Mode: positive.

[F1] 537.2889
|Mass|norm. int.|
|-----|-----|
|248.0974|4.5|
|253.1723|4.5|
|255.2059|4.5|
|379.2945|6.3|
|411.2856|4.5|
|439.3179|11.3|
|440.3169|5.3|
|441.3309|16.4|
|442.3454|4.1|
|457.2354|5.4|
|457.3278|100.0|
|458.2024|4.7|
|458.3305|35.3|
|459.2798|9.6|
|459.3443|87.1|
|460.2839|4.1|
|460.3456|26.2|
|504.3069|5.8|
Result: Likely formula C27H46O7S ([M+Na]+, ion C27H46NaO7S+). Some main peaks are unassigned, so the spectrum may be mixed. Observed at 5.4 min.

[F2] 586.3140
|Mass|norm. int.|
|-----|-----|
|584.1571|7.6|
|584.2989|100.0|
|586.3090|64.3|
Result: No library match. Tentative formulas, best first: C36H44NO6+ (55% of fragment height). Observed at 5.4 min.

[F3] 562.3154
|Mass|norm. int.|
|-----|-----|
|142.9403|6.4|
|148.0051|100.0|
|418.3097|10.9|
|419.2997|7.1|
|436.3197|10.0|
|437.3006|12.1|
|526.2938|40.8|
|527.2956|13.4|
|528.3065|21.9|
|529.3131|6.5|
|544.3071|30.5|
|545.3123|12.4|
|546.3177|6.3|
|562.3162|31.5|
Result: Best ion formula, uncertain: C29H49NNaO6S+. Class: Steroids and steroid derivatives. Observed at 5.5 min.
Peak formulas, by exact mass: m/z 142.9403 C2NaO4S+; m/z 437.3006 C27H42NaO3+ (C2H7NO3S lost); m/z 544.3071 C29H47NNaO5S+ (H2O lost); m/z 562.3162 C29H49NNaO6S+ precursor

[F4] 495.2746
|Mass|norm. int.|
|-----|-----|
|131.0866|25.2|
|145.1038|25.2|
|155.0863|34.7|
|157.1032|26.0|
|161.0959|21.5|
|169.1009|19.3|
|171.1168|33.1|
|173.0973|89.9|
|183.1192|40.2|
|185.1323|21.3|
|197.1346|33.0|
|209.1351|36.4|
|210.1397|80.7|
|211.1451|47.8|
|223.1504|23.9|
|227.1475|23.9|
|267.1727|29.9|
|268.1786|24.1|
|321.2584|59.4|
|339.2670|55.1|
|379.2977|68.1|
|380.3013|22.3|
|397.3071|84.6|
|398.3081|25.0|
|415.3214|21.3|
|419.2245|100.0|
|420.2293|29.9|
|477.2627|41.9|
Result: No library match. Formula: undetermined. Mass differences fit H2O to 477.2627. Fragments with one fitting formula: 171.1168 C13H15+, 169.1009 C13H13+, 155.0863 C12H11+. Observed at 5.6 min.

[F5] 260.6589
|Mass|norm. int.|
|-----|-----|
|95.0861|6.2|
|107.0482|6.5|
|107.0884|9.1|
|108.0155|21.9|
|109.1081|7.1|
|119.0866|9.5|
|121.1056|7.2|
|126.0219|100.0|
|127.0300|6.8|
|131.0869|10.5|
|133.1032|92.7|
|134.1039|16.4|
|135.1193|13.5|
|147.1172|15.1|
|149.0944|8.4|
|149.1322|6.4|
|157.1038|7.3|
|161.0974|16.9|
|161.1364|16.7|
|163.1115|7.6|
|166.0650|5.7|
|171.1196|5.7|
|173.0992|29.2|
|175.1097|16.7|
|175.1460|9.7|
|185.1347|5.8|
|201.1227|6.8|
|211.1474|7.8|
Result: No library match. Formula: undetermined. Observed at 5.7 min.

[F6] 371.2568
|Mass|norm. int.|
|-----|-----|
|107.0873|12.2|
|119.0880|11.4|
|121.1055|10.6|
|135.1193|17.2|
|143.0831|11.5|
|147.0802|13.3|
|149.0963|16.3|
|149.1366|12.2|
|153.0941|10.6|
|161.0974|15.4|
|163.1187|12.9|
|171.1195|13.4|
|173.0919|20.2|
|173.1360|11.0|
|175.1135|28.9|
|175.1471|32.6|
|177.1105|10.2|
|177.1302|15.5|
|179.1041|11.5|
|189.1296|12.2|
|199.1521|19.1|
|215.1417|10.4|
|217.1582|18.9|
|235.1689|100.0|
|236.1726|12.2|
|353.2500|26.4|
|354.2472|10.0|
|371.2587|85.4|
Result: The ion is C24H35O3+. This scan alone may not settle the call. Observed at 6.1 min.

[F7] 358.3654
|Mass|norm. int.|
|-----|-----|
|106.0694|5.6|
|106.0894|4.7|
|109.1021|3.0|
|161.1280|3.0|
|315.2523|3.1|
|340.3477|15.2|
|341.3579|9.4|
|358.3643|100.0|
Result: The ion is C22H48NO2+. This scan alone may not settle the call. Observed at 6.1 min.

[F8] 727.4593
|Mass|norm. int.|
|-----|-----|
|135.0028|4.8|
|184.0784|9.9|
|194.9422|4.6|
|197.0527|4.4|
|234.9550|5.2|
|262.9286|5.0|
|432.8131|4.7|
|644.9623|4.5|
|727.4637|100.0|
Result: Best ion formula, uncertain: C37H68NaO12+. This ion alone may not settle the call. Observed at 6.4 min.

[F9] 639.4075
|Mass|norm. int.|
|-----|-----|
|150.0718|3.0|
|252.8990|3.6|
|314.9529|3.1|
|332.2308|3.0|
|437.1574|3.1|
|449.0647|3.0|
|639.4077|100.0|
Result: Best ion formula, uncertain: C33H60NaO10+. This scan alone may not settle the call. Observed at 6.5 min.

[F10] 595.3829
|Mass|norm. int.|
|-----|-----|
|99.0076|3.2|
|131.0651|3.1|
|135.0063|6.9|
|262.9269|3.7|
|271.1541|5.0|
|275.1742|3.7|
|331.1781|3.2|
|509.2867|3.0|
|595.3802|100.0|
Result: Tentatively CCCCCCCCCc1ccc(OCCOCCOCCOCCOCCOCCOCCOCCO)cc1 or a related isomer (C31H56O9, [M+Na]+). This ion alone may not settle the call. Observed at 6.5 min.
Peak formulas, by exact mass: m/z 99.0076 C4H3O3+; m/z 271.1541 C14H23O5+; m/z 595.3802 C31H56NaO9+ precursor

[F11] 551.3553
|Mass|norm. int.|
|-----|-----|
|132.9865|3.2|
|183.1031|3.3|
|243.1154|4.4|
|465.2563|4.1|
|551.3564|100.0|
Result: Best ion formula, uncertain: C29H52NaO8+. This scan alone may not settle the call. Observed at 6.5 min.

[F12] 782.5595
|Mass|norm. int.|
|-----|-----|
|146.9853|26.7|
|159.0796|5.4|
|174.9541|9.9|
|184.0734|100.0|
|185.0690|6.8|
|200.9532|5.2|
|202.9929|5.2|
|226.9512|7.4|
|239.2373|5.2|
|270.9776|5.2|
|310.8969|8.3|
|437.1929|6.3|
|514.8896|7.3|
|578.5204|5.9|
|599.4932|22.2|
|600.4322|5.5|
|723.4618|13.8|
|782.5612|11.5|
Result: Best ion formula, uncertain: C42H82NNaO8P+. This scan alone may not settle the call. Observed at 7.4 min.
Peak formulas, by exact mass: m/z 146.9853 C4H4O4P+; m/z 159.0796 C11H11O+; m/z 239.2373 C16H31O+; m/z 600.4322 C31H64NNaO6P+ (C11H18O2 lost); m/z 782.5612 C42H82NNaO8P+ precursor

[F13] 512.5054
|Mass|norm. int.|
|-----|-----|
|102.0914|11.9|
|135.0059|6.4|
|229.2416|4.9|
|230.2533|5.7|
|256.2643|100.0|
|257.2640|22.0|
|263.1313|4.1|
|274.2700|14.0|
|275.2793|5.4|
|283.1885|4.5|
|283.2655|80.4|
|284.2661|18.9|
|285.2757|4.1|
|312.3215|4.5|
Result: The ion is C32H66NO3+. This scan alone may not settle the call. Observed at 7.5 min.

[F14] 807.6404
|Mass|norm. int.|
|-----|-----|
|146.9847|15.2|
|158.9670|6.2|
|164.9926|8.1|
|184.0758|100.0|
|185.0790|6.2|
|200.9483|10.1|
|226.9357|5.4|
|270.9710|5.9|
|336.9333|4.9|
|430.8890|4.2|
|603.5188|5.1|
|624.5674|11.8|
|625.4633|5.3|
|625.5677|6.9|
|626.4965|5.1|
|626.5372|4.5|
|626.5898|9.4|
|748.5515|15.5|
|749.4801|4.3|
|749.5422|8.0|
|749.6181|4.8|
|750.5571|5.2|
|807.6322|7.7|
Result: Best ion formula, uncertain: C47H88N2O6P+. This scan alone may not settle the call. Observed at 7.9 min.
Peak formulas, by exact mass: m/z 146.9847 C4H4O4P+; m/z 184.0758 C12H10NO+; m/z 603.5188 C34H72N2O4P+; m/z 625.4633 C36H66O6P+ (C11H22N2 lost); m/z 749.6181 C46H86O5P+ (CH2N2O lost); m/z 807.6322 C47H88N2O6P+ precursor

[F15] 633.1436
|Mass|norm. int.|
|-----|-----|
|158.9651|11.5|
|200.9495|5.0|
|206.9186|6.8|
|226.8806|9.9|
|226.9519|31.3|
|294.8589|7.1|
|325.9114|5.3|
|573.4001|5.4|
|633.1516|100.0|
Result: Likely siloxane background ion. This scan alone may not settle the call. Observed at 8.1 min.

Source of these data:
Source given for the study: animalia
MS platform: maXis
Preparation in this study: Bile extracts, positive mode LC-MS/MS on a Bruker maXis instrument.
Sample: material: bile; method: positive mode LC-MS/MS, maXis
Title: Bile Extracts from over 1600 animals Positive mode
